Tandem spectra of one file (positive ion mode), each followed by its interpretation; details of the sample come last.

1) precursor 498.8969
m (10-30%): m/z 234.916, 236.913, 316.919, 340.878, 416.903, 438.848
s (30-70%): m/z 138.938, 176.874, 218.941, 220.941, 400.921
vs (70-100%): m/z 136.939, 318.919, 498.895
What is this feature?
Likely inorganic or metal-containing ion. Retention 0.5 min.

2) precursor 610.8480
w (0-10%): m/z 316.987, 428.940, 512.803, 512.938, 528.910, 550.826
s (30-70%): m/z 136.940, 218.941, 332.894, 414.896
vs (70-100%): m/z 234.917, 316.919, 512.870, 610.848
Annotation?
Likely inorganic or metal-containing ion. Retention 0.5 min.

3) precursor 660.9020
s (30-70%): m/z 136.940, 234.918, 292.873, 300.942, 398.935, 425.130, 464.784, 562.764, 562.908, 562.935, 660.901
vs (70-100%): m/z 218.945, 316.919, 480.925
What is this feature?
Likely inorganic or metal-containing ion. Retention 0.5 min.

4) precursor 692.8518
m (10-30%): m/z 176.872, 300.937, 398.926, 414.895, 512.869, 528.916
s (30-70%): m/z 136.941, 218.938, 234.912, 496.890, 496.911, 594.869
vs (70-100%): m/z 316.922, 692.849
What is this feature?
Likely inorganic or metal-containing ion. This scan alone may not settle the call. Retention 0.5 min.

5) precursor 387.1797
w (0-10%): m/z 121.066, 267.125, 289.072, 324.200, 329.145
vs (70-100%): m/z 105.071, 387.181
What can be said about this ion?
Tentatively Cc1ccc(C2OC3COC(c4ccc(C)cc4)OC3C(C(O)CO)O2)cc1 (C22H26O6, [M+H]+). This scan alone may not settle the call. Retention 0.5 min.
Structure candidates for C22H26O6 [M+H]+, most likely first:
Cc1ccc(C2OC3COC(c4ccc(C)cc4)OC3C(C(O)CO)O2)cc1 (56%)
Cc1ccc(COC2OC3COC(c4ccc(C)cc4)OC3C(O)C2O)cc1 (4%)
not listed (40%)
Peaks:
105.071: C8H9+
387.181: C22H27O6+ precursor

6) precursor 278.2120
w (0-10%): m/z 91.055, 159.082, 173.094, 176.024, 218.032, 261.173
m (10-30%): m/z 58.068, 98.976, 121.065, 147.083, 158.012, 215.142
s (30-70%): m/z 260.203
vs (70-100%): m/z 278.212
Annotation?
Neutral losses: H2O to 260.203. Small ions: 91.055 C7H7+. Retention 0.5 min.

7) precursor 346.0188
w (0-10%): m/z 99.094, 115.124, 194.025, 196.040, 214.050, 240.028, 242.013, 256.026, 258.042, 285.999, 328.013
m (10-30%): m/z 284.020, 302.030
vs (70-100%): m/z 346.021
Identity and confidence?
Likely metal adduct ion. Retention 0.5 min.

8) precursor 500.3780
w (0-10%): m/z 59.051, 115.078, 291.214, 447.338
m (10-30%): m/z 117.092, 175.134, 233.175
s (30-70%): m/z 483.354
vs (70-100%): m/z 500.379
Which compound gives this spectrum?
Tentatively PPG (8), CC(O)COC(C)COC(C)COC(C)COC(C)COC(C)COC(C)COC(C)CO or a related isomer (C24H50O9, [M+NH4]+). Retention 0.6 min.
Structure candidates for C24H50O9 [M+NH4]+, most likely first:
PPG (8), CC(O)COC(C)COC(C)COC(C)COC(C)COC(C)COC(C)COC(C)CO (19%)
CC(O)COC(C)COC(C)COC(C)COCC(C)OCC(C)OCC(C)OCC(C)O (7%)
OCCCOCCCOCCCOCCCOCCCOCCCOCCCOCCCO (6%)
not listed (68%)
Peaks:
117.092: C6H13O2+
175.134: C9H19O3+
233.175: C12H25O4+
483.354: C24H51O9+ loss of NH3
500.379: C24H54NO9+ precursor

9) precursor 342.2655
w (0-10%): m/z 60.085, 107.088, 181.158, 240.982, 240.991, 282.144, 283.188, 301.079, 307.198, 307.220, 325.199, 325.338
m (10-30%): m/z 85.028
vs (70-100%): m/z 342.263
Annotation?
Tentative composition C19H36NO4+. This scan alone may not settle the call. Retention 0.6 min.

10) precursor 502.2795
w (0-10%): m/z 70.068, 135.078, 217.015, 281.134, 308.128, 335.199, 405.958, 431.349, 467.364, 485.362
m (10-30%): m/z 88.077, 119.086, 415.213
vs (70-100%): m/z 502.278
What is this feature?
Small ions: 119.086 C9H11+, 88.077 C4H10NO+. Retention 0.7 min.

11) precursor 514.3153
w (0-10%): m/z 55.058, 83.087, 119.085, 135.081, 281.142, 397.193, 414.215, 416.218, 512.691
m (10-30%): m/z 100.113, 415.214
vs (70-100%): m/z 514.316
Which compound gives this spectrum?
Small ions: 119.085 C9H11+, 100.113 C6H14N+. Retention 0.7 min.

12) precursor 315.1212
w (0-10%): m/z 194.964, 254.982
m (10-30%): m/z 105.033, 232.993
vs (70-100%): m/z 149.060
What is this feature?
Ranked ion formulas (unconfirmed): C18H19O5+ (39% of fragment height). Top candidate: [M+H]+ of C18H18O5. Under C18H19O5+: assigned ions: 149.060 C9H9O2+, 105.033 C7H5O+. Retention 0.7 min.

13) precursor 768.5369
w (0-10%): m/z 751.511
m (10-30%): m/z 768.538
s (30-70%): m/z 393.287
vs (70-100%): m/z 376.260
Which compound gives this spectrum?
Tentative composition C42H70N7O6+. Another ion of the same compound would help confirm this. Retention 0.8 min.
Peaks:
376.260: C21H34N3O3+
393.287: C21H37N4O3+
751.511: C42H67N6O6+ loss of NH3
768.538: C42H70N7O6+ precursor

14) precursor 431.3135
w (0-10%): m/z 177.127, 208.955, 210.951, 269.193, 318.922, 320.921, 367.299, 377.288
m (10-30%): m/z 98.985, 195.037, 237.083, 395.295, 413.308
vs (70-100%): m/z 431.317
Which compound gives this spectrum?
Tentative composition C27H43O4+. This scan alone may not settle the call. Retention 0.8 min.

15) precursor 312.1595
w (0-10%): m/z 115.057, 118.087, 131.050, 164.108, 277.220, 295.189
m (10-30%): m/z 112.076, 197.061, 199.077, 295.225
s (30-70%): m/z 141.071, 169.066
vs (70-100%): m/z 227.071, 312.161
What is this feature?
[M+H]+ of C19H21NO3, probably Piperettine, O=C(C=CC=CC=Cc1ccc2c(c1)OCO2)N1CCCCC1. Retention 0.8 min.
Structure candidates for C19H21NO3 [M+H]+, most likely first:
Piperettine, O=C(C=CC=CC=Cc1ccc2c(c1)OCO2)N1CCCCC1 (70%)
not listed (30%)
Peaks:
112.076: C6H10NO+ (*C(=O)N1CCCCC1)
118.087: C5H12NO2+
131.050: C9H7O+
141.071: C11H9+
164.108: C10H14NO+ (*C=CC=CC(=O)N1CCCCC1)
169.066: C12H9O+
197.061: C13H9O2+
199.077: C13H11O2+ (*C=CC=CC=Cc1ccc2c(c1)OCO2)
227.071: C14H11O3+ (*C(=O)C=CC=CC=Cc1ccc2c(c1)OCO2)
312.161: C19H22NO3+ precursor

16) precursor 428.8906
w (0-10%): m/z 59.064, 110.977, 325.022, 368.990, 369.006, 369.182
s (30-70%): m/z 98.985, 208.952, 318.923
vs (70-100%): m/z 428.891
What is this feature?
Likely formula C9H15Cl6O4P ([M+H]+, ion C9H16Cl6O4P+). Retention 0.8 min.

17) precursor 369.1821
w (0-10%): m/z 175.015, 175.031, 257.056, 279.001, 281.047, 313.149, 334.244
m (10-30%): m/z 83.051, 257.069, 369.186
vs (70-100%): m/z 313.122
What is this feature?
Tentative composition C21H25N2O4+. This scan alone may not settle the call. Some main peaks are unassigned, so the spectrum may be mixed. Retention 0.9 min.

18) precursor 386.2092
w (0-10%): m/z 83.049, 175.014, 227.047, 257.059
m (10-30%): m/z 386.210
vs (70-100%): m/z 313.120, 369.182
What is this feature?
Tentative composition C19H33NO5P+. Retention 0.9 min.
Peaks:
83.049: C5H7O+
257.059: C11H14O5P+
313.120: C15H22O5P+ loss of C4H11N
369.182: C19H30O5P+ loss of NH3
386.210: C19H33NO5P+ precursor

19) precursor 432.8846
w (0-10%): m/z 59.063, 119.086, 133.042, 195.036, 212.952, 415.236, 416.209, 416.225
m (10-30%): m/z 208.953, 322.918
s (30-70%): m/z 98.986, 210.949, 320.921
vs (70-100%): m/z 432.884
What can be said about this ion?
Likely inorganic or metal-containing ion. Retention 0.9 min.

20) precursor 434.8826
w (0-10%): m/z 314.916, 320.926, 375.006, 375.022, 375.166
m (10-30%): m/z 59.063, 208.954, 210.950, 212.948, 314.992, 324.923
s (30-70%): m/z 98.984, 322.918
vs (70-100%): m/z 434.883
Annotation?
Likely inorganic or metal-containing ion. This scan alone may not settle the call. Retention 0.9 min.

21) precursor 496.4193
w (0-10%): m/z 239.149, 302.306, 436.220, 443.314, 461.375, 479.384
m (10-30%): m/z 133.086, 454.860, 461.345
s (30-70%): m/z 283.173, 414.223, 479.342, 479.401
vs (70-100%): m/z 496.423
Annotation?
Likely formula C26H54O7 ([M+NH4]+, ion C26H58NO7+). Retention 0.9 min.

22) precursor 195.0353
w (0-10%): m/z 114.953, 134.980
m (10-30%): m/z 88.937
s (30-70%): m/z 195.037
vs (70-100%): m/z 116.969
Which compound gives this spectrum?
Likely inorganic or metal-containing ion. Retention 0.9 min.

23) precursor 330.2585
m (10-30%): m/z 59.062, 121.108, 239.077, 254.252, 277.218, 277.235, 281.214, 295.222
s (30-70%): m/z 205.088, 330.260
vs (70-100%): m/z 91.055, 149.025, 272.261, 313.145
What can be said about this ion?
Neutral losses: H2O + NH3 to 295.222. Small ions: 91.055 C7H7+. Commonly read as 91.055 (benzyl or tropylium), though other structures fit. Retention 0.9 min.

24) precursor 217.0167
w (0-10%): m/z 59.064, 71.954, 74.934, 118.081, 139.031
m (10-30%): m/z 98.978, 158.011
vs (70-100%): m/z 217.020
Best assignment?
Reads as iron adduct ion (FeC10H11NO+). Retention 1.0 min.

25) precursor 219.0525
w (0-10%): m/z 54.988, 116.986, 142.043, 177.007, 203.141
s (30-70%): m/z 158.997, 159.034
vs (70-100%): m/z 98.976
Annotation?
Likely metal adduct ion. Retention 1.0 min.

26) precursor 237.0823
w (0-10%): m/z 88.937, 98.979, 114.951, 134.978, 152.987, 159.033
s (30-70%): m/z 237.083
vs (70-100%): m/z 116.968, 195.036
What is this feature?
Reads as calcium adduct ion (CaC8H21O3S+). Retention 1.0 min.

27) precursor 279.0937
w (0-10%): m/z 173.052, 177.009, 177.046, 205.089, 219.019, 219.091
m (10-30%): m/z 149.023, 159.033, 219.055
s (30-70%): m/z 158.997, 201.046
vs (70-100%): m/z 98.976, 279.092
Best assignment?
The ion is C18H16OP+. Some main peaks are unassigned, so the spectrum may be mixed. Retention 1.0 min.

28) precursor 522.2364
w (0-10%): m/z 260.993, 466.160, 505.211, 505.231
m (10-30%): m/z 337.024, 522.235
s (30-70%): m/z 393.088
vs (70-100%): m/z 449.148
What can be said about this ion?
Ranked ion formulas (unconfirmed): C23H40NO10S+ (72% of fragment height). Retention 1.0 min.

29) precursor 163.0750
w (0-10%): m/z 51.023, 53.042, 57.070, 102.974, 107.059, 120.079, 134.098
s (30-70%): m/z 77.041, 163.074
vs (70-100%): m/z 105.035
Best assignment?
Small ions: 51.023 C4H3+. Retention 1.0 min.

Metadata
Organism or sample type: Homo sapiens
Study design: Plasma from patients with treatment-resistant depression undergoing electroconvulsive therapy was profiled by untargeted LC-MS. Samples were taken before the first ECT treatment and about 3 weeks later, before the tenth treatment, to look for biomarkers of treatment response.
Sample metadata: clinical group: treatment-resistant depression; method: QTOF positive mode; time: about 3 weeks, before tenth ECT; treatment: electroconvulsive therapy; material: blood plasma
Dataset: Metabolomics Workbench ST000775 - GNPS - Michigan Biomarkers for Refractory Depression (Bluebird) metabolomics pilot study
Keywords: Metabolomics Workbench, ST000775, MS analysis
Accession: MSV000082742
